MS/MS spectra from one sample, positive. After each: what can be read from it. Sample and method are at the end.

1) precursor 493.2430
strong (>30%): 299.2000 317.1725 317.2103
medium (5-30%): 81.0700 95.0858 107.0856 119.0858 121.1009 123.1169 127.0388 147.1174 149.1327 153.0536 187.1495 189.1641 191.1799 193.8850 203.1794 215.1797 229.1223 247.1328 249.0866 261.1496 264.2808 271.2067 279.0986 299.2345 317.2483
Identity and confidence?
Ion formula probably C26H37O9+. Estimated probability 0.83. Eluted at 13.2 min.
Annotated peaks: m/z 81.0700 C6H9+ | m/z 95.0858 C7H11+ | m/z 107.0856 C8H11+ | m/z 119.0858 C9H11+ | m/z 121.1009 C9H13+ | m/z 123.1169 C9H15+ | m/z 127.0388 C6H7O3+ | m/z 147.1174 C11H15+ | m/z 149.1327 C11H17+ | m/z 153.0536 C8H9O3+ | m/z 189.1641 C14H21+ | m/z 191.1799 C14H23+ | m/z 203.1794 C15H23+ | m/z 215.1797 C16H23+ | m/z 229.1223 C15H17O2+ | m/z 247.1328 C15H19O3+ | m/z 299.2000 C20H27O2+ | m/z 317.2103 C20H29O3+ | m/z 317.2483 C21H33O2+

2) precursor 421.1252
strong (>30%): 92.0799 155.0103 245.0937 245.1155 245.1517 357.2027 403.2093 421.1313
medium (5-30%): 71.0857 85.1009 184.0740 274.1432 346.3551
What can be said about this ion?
Ion formula probably C22H22NaO7+. Eluted at 13.4 min.

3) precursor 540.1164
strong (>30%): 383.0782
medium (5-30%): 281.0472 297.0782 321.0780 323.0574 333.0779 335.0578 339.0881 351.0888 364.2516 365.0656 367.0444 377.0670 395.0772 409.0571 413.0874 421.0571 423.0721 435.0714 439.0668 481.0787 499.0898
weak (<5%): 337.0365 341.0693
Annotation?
Ranked ion formulas (unconfirmed): C23H26NO12S+ (score 0.36, explains 93%). Eluted at 13.2 min.

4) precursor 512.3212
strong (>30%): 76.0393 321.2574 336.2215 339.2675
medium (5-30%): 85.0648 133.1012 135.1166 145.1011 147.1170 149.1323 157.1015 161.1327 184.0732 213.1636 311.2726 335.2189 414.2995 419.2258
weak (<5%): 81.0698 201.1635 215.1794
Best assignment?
Ion formula probably C27H46NO8+. Estimated probability 0.59. Eluted at 13.4 min.
Annotated peaks: m/z 76.0393 C2H6NO2+ | m/z 81.0698 C6H9+ | m/z 85.0648 C5H9O+ | m/z 133.1012 C10H13+ | m/z 135.1166 C10H15+ | m/z 145.1011 C11H13+ | m/z 147.1170 C11H15+ | m/z 149.1323 C11H17+ | m/z 157.1015 C12H13+ | m/z 161.1327 C12H17+ | m/z 201.1635 C15H21+ | m/z 213.1636 C16H21+ | m/z 215.1794 C16H23+ | m/z 311.2726 C23H35+ | m/z 321.2574 C24H33+ | m/z 339.2675 C24H35O+ | m/z 414.2995 C26H40NO3+ loss of CH6O5

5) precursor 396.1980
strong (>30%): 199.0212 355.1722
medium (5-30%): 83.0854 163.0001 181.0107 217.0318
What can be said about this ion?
Ion formula probably C18H31NNaO7+. Another ion of the same compound would help confirm this. Estimated probability 0.87. Eluted at 13.1 min.
Annotated peaks: m/z 83.0854 C6H11+ | m/z 163.0001 C6H4NaO4+ | m/z 181.0107 C6H6NaO5+ | m/z 199.0212 C6H8NaO6+ | m/z 217.0318 C6H10NaO7+ | m/z 355.1722 C16H28NaO7+ loss of C2H3N

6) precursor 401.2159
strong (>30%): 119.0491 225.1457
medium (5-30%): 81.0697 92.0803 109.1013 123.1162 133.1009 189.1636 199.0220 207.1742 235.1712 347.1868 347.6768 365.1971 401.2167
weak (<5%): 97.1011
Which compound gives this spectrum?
Small ions: 133.1009 C10H13+, 123.1162 C9H15+, 109.1013 C8H13+, 81.0697 C6H9+. Eluted at 13.1 min.

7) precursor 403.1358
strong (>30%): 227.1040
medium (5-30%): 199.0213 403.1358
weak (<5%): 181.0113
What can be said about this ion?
Mass differences fit C6H8O6 to 227.1040. Eluted at 13.3 min.

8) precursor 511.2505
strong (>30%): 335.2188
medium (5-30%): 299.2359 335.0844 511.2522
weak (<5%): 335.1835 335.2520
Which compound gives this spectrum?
Ion formula probably C24H40NaO10+. Estimated probability 0.79. Eluted at 13.3 min.
Annotated peaks: m/z 299.2359 C21H31O+ | m/z 335.1835 C17H28NaO5+ | m/z 335.2188 C18H32NaO4+ | m/z 511.2522 precursor

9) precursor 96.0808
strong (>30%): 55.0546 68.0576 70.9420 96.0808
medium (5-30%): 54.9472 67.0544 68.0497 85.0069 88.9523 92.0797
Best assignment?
Ion formula C6H10N+; adduct and structure open. This scan alone may not settle the call. Eluted at 13.4 min.

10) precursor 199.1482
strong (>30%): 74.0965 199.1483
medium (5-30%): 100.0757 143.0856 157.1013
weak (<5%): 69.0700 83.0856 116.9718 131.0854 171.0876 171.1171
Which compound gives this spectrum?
Ion formula probably C15H19+. Eluted at 13.4 min.

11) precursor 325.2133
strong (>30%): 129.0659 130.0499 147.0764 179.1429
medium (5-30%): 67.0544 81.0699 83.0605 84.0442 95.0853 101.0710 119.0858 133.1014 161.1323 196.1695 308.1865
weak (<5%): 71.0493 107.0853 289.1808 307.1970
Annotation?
Ion C17H29N2O4+, likely [M+H]+ of C17H28N2O4; structure open. Class: Carboxylic acids and derivatives. Estimated probability 0.86. Eluted at 13.4 min.
Annotated peaks: m/z 67.0544 C5H7+ | m/z 71.0493 C4H7O+ | m/z 81.0699 C6H9+ | m/z 83.0605 C4H7N2+ | m/z 84.0442 C4H6NO+ | m/z 95.0853 C7H11+ | m/z 101.0710 C4H9N2O+ | m/z 107.0853 C8H11+ | m/z 119.0858 C9H11+ | m/z 129.0659 C5H9N2O2+ | m/z 130.0499 C5H8NO3+ | m/z 133.1014 C10H13+ | m/z 147.0764 C5H11N2O3+ | m/z 161.1323 C12H17+ | m/z 179.1429 C12H19O+ | m/z 196.1695 C12H22NO+ | m/z 308.1865 C17H26NO4+ loss of NH3

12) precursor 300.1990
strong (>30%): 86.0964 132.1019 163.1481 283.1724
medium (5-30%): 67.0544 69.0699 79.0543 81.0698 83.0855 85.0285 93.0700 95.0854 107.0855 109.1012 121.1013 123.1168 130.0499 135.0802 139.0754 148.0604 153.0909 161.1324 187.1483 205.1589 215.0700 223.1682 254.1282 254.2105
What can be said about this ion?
Ion formula probably C16H30NO2S+. Estimated probability 0.81. Eluted at 13.3 min.
Annotated peaks: m/z 67.0544 C5H7+ | m/z 69.0699 C5H9+ | m/z 79.0543 C6H7+ | m/z 81.0698 C6H9+ | m/z 83.0855 C6H11+ | m/z 85.0285 C4H5O2+ | m/z 86.0964 C5H12N+ | m/z 93.0700 C7H9+ | m/z 95.0854 C7H11+ | m/z 107.0855 C8H11+ | m/z 109.1012 C8H13+ | m/z 121.1013 C9H13+ | m/z 123.1168 C9H15+ | m/z 132.1019 C6H14NO2+ | m/z 135.0802 C9H11O+ | m/z 139.0754 C8H11O2+ | m/z 153.0909 C9H13O2+ | m/z 161.1324 C12H17+ | m/z 163.1481 C12H19+ | m/z 187.1483 C14H19+ | m/z 205.1589 C14H21O+ loss of C2H9NOS | m/z 223.1682 C14H23O2+ loss of C2H7NS | m/z 254.2105 C15H28NO2+ loss of CH2S | m/z 283.1724 C16H27O2S+ loss of NH3

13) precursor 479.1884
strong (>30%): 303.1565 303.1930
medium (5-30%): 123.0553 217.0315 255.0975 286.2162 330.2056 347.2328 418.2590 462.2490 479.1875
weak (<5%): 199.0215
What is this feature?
Ion formula probably C22H32NaO10+. Estimated probability 0.79. Eluted at 13.4 min.
Annotated peaks: m/z 199.0215 C6H8NaO6+ | m/z 217.0315 C6H10NaO7+ | m/z 303.1565 C16H24NaO4+ | m/z 303.1930 C17H28NaO3+ | m/z 479.1875 precursor

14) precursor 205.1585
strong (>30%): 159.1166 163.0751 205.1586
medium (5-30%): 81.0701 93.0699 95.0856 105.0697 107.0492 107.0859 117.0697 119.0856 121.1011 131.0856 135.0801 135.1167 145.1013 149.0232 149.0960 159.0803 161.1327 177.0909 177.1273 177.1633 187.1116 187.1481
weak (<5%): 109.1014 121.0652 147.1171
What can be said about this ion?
Ion formula C14H21O+; adduct and structure open. Estimated probability 1.00. Eluted at 13.0 min.
Annotated peaks: m/z 81.0701 C6H9+ | m/z 93.0699 C7H9+ | m/z 95.0856 C7H11+ | m/z 105.0697 C8H9+ | m/z 107.0492 C7H7O+ loss of C7H14 | m/z 107.0859 C8H11+ loss of C6H10O | m/z 109.1014 C8H13+ loss of C6H8O | m/z 117.0697 C9H9+ loss of C5H12O | m/z 119.0856 C9H11+ loss of C5H10O | m/z 121.0652 C8H9O+ loss of C6H12 | m/z 121.1011 C9H13+ loss of C5H8O | m/z 131.0856 C10H11+ loss of C4H10O | m/z 135.0801 C9H11O+ loss of C5H10 | m/z 135.1167 C10H15+ loss of C4H6O | m/z 145.1013 C11H13+ loss of C3H8O | m/z 147.1171 C11H15+ loss of C3H6O | m/z 149.0960 C10H13O+ loss of C4H8 | m/z 159.1166 C12H15+ loss of C2H6O | m/z 161.1327 C12H17+ loss of C2H4O | m/z 177.1273 C12H17O+ loss of C2H4 | m/z 177.1633 C13H21+ loss of CO | m/z 187.1481 C14H19+ loss of H2O | m/z 205.1586 precursor

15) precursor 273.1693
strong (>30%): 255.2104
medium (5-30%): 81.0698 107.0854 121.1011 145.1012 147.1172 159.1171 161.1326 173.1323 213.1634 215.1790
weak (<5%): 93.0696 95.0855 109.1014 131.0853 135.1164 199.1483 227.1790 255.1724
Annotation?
Ion formula C14H25O5+; adduct and structure open. Another ion of the same compound would help confirm this. Eluted at 13.0 min.

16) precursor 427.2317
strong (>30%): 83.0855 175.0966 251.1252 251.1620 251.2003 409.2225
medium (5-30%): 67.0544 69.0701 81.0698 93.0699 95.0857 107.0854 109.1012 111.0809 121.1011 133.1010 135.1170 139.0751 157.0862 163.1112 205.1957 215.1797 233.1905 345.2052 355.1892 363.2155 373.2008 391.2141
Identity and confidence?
Ion formula probably C22H35O8+. Estimated probability 0.57. Eluted at 13.1 min.
Annotated peaks: m/z 67.0544 C5H7+ | m/z 69.0701 C5H9+ | m/z 81.0698 C6H9+ | m/z 83.0855 C6H11+ | m/z 93.0699 C7H9+ | m/z 95.0857 C7H11+ | m/z 107.0854 C8H11+ | m/z 109.1012 C8H13+ | m/z 111.0809 C7H11O+ | m/z 121.1011 C9H13+ | m/z 133.1010 C10H13+ | m/z 135.1170 C10H15+ | m/z 139.0751 C8H11O2+ | m/z 157.0862 C8H13O3+ | m/z 163.1112 C11H15O+ | m/z 175.0966 C8H15O4+ | m/z 205.1957 C15H25+ | m/z 215.1797 C16H23+ | m/z 233.1905 C16H25O+ | m/z 251.2003 C16H27O2+ | m/z 345.2052 C21H29O4+ loss of CH6O4 | m/z 355.1892 C22H27O4+ loss of H8O4 | m/z 363.2155 C21H31O5+ loss of CH2O2 + H2O | m/z 373.2008 C22H29O5+ loss of 3 H2O | m/z 409.2225 C22H33O7+ loss of H2O

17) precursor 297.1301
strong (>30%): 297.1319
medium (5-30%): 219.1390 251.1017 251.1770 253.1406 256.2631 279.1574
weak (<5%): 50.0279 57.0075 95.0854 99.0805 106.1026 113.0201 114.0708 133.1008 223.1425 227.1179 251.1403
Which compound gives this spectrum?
Mass differences fit CO2 to 253.1406. Small ions: 133.1008 C10H13+, 99.0805 C6H11O+, 95.0854 C7H11+. Eluted at 13.2 min.

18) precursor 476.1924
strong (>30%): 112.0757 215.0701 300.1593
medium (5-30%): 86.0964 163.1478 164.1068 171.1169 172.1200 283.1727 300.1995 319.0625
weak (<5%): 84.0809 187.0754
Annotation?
Ion C24H30NO9+, likely [M+H]+ of C24H29NO9; structure open. Estimated probability 0.82. Eluted at 13.2 min.
Annotated peaks: m/z 84.0809 C5H10N+ | m/z 86.0964 C5H12N+ | m/z 112.0757 C6H10NO+ | m/z 163.1478 C12H19+ | m/z 164.1068 C10H14NO+ | m/z 171.1169 C13H15+ | m/z 187.0754 C12H11O2+ | m/z 215.0701 C13H11O3+ | m/z 300.1593 C18H22NO3+

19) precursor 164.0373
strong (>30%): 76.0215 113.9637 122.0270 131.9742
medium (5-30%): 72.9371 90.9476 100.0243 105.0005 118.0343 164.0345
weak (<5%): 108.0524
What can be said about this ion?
Tentatively N-acetyl-l-cysteine, CC(=O)NC(CS)C(=O)O or a related isomer (C5H9NO3S, [M+H]+). Eluted at 13.2 min.

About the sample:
Source: Homo sapiens
Treatment: smokers
Material: urine
Method: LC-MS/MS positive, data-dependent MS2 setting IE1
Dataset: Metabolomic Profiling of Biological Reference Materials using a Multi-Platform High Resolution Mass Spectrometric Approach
Tags: Metabolomics, Biofluid
